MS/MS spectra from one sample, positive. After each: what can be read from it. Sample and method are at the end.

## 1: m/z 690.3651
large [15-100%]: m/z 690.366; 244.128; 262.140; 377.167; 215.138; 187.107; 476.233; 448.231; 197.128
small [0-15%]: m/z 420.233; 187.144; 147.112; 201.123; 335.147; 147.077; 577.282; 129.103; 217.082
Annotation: No formula scored well. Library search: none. Observed at 2.1 min.

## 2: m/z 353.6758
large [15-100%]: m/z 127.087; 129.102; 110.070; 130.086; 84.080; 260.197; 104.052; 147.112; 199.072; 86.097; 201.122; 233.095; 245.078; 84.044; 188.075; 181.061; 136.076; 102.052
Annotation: Fragments with one fitting formula: 86.097 C5H12N+, 84.080 C5H10N+. No formula scored well. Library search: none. Observed at 2.4 min.

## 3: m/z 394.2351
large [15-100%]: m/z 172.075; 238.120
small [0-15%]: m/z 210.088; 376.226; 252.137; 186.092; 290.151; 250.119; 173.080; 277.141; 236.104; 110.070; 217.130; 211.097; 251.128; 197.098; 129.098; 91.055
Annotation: Neutral losses: H2O to 376.226. Ranked ion formulas (unconfirmed): C20H32N3O5+ (score 0.32, explains 93%). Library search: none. Observed at 4.4 min.

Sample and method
Source given for the study: environmental samples
Mass spectrometer: maXis
Preparation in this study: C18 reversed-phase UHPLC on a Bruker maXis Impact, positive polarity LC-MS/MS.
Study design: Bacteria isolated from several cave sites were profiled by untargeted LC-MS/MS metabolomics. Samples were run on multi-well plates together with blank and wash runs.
Material: bacterial isolate
Setting: cave
Project: Cave Bacteria Metabolic Profiling
